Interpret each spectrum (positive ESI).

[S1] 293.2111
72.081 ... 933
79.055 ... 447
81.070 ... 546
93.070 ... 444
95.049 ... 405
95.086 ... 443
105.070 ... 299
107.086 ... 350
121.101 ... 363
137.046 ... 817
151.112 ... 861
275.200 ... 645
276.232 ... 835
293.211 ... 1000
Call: The ion is C18H29O3+. (p = 1.00). Retention time: 9.1 min.
Assigned peaks: 293.211: C18H29O3+ precursor; 275.200: C18H27O2+ (loss of H2O); 151.112: C10H15O+; 121.101: C9H13+; 107.086: C8H11+; 105.070: C8H9+; 95.086: C7H11+; 95.049: C6H7O+; 93.070: C7H9+; 81.070: C6H9+; 79.055: C6H7+

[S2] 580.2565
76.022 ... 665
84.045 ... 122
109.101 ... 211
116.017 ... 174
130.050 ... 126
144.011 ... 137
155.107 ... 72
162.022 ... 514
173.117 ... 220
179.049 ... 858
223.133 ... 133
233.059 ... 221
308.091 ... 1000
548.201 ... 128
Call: Candidate ion formulas, none certain: C29H42NO9S+, score 0.15. Fragments with one fitting formula: 173.117 C9H17O3+, 155.107 C9H15O2+, 130.050 C5H8NO3+, 109.101 C8H13+, 84.045 C4H6NO+. Retention time: 8.9 min.

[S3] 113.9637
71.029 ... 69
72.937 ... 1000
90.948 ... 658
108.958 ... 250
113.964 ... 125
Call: Probably not a sample metabolite as such: iron adduct ion, FeC2H4NO+. (p = 0.97). Retention time: 9.6 min.

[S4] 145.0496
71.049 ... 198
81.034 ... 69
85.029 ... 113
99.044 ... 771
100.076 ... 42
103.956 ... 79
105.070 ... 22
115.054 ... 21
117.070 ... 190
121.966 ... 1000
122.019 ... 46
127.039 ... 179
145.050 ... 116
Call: The ion is C6H9O4+. (p = 1.00). Retention time: 9.7 min.
Assigned peaks: 145.050: C6H9O4+ precursor; 127.039: C6H7O3+ (loss of H2O); 99.044: C5H7O2+ (loss of CH2O2); 85.029: C4H5O2+ (loss of C2H4O2); 81.034: C5H5O+ (loss of CH2O2 + H2O); 71.049: C4H7O+ (loss of C2H2O3)

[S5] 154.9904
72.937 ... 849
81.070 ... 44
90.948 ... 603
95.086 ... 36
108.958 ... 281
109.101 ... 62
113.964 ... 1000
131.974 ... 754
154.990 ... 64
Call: Likely inorganic or metal-containing ion. (p = 0.80). Retention time: 9.5 min.

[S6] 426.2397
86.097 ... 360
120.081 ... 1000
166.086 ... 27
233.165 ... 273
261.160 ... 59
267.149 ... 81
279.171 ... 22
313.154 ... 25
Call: Tentatively Leu-Phe-Phe, CC(C)CC(N)C(=O)NC(Cc1ccccc1)C(=O)NC(Cc1ccccc1)C(=O)O or a related isomer (C24H31N3O4, [M+H]+). (p = 0.53). Retention time: 8.6 min.
Assigned peaks: 267.149: C17H19N2O+; 261.160: C15H21N2O2+; 233.165: C14H21N2O+; 120.081: C8H10N+; 86.097: C5H12N+
Candidates for C24H31N3O4 [M+H]+, with the chance of each: 0.25 Phe-Leu-Phe, CC(C)CC(NC(=O)C(N)Cc1ccccc1)C(=O)NC(Cc1ccccc1)C(=O)O; 0.14 Leu-Phe-Phe, CC(C)CC(N)C(=O)NC(Cc1ccccc1)C(=O)NC(Cc1ccccc1)C(=O)O; 0.04 Phe-Phe-Leu, CC(C)CC(NC(=O)C(Cc1ccccc1)NC(=O)C(N)Cc1ccccc1)C(=O)O; 0.03 Phe-Ile-Phe, CCC(C)C(NC(=O)C(N)Cc1ccccc1)C(=O)NC(Cc1ccccc1)C(=O)O; 0.54 something else

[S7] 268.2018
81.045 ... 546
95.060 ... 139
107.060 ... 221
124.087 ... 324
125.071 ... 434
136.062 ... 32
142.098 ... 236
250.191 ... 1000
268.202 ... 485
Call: [M+H]+ of C14H25N3O2; best candidate, uncertain: CCCCCCCC(=O)NC(CO)Cc1cnc[nH]1. (p = 0.64). Retention time: 8.4 min.
Assigned peaks: 268.202: C14H26N3O2+ precursor; 250.191: C14H24N3O+ (loss of H2O); 142.098: C6H12N3O+; 125.071: C6H9N2O+; 124.087: C6H10N3+; 107.060: C6H7N2+; 95.060: C5H7N2+; 81.045: C4H5N2+
Candidates for C14H25N3O2 [M+H]+, with the chance of each: 0.64 CCCCCCCC(=O)NC(CO)Cc1cnc[nH]1; 0.36 something else

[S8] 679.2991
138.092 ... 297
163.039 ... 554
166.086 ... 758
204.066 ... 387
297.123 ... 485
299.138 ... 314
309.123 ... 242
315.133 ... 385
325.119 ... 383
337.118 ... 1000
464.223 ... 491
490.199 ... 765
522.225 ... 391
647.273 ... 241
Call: [M+H]+ of C35H42N4O10; best candidate, uncertain: Hv-NCC-1, COC(=O)C1C(=O)c2c([nH]c(Cc3[nH]c(C=O)c(C)c3CCO)c2C)C1c1[nH]c(CC2NC(=O)C(C(O)CO)=C2C)c(C)c1CCC(=O)O. (p = 0.58). Retention time: 9.1 min.
Assigned peaks: 647.273: C34H39N4O9+ (loss of CH4O); 337.118: C19H17N2O4+; 325.119: C18H17N2O4+; 315.133: C17H19N2O4+; 309.123: C18H17N2O3+; 299.138: C17H19N2O3+; 297.123: C17H17N2O3+; 204.066: C11H10NO3+; 166.086: C9H12NO2+; 163.039: C9H7O3+; 138.092: C8H12NO+
Candidates for C35H42N4O10 [M+H]+, with the chance of each: 0.58 Hv-NCC-1, COC(=O)C1C(=O)c2c([nH]c(Cc3[nH]c(C=O)c(C)c3CCO)c2C)C1c1[nH]c(CC2NC(=O)C(C(O)CO)=C2C)c(C)c1CCC(=O)O; 0.42 something else

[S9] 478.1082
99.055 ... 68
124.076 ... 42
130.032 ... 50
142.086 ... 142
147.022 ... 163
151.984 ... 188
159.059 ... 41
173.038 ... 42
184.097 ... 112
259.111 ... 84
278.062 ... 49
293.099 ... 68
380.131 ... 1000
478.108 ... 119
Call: Mass differences fit H3PO4 to 380.131. Fragments with one fitting formula: 142.086 C7H12NO2+, 99.055 C4H7N2O+. Retention time: 9.4 min.

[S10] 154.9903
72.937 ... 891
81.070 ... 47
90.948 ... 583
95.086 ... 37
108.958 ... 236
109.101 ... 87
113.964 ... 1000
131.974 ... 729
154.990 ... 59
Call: Likely inorganic or metal-containing ion. (p = 0.80). Retention time: 9.7 min.

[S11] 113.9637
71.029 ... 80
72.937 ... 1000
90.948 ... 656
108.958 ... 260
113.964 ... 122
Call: Probably not a sample metabolite as such: iron adduct ion, FeC2H4NO+. (p = 0.97). Retention time: 9.8 min.

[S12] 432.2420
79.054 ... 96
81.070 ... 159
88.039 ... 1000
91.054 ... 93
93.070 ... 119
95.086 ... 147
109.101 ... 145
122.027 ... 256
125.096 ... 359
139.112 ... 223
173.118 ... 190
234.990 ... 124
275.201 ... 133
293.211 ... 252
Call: Ion formula probably C21H38NO6S+. (p = 0.74). Retention time: 9.4 min.
Assigned peaks: 293.211: C18H29O3+; 275.201: C18H27O2+; 173.118: C9H17O3+; 139.112: C9H15O+; 125.096: C8H13O+; 122.027: C3H8NO2S+; 109.101: C8H13+; 95.086: C7H11+; 93.070: C7H9+; 91.054: C7H7+; 88.039: C3H6NO2+; 81.070: C6H9+; 79.054: C6H7+

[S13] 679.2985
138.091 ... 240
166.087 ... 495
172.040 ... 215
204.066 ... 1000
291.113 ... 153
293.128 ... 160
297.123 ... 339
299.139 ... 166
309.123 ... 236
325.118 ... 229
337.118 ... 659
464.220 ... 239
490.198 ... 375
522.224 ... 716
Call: [M+H]+ of C35H42N4O10; best candidate, uncertain: Hv-NCC-1, COC(=O)C1C(=O)c2c([nH]c(Cc3[nH]c(C=O)c(C)c3CCO)c2C)C1c1[nH]c(CC2NC(=O)C(C(O)CO)=C2C)c(C)c1CCC(=O)O. Class: Tetrapyrroles and derivatives. (p = 0.58). Retention time: 8.9 min.
Assigned peaks: 522.224: C28H32N3O7+; 490.198: C27H28N3O6+; 337.118: C19H17N2O4+; 325.118: C18H17N2O4+; 309.123: C18H17N2O3+; 299.139: C17H19N2O3+; 297.123: C17H17N2O3+; 293.128: C18H17N2O2+; 291.113: C18H15N2O2+; 204.066: C11H10NO3+; 172.040: C10H6NO2+; 166.087: C9H12NO2+; 138.091: C8H12NO+
Candidates for C35H42N4O10 [M+H]+, with the chance of each: 0.58 Hv-NCC-1, COC(=O)C1C(=O)c2c([nH]c(Cc3[nH]c(C=O)c(C)c3CCO)c2C)C1c1[nH]c(CC2NC(=O)C(C(O)CO)=C2C)c(C)c1CCC(=O)O; 0.42 something else

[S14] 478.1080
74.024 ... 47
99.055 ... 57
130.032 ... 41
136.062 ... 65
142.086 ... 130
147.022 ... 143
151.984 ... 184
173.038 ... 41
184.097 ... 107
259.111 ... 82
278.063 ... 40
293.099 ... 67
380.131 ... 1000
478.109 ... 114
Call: Mass differences fit H3PO4 to 380.131. Fragments with one fitting formula: 142.086 C7H12NO2+, 136.062 C5H6N5+, 99.055 C4H7N2O+. Retention time: 9.6 min.

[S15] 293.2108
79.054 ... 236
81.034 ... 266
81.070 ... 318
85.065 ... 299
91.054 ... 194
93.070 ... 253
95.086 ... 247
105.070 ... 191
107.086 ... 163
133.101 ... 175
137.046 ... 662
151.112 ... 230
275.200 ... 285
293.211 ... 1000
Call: Mass differences fit H2O to 275.200. Fragments with one fitting formula: 151.112 C10H15O+, 133.101 C10H13+, 107.086 C8H11+, 105.070 C8H9+, 95.086 C7H11+, 93.070 C7H9+, 91.054 C7H7+, 85.065 C5H9O+, 81.070 C6H9+, 81.034 C5H5O+, 79.054 C6H7+. Commonly read as 91.054 (benzyl or tropylium), though other structures fit. Retention time: 8.8 min.

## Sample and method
Source: Solanum lycopersicum
Acquired on: Q Exactive
Study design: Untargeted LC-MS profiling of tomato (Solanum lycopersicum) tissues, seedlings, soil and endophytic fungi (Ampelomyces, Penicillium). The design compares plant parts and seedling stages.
Sample: material: Endocarp; extract: methanol-water (1:1); method: Scherzo column, positive ESI, Q Exactive
Title: Tomato Endophyte Positive Mode
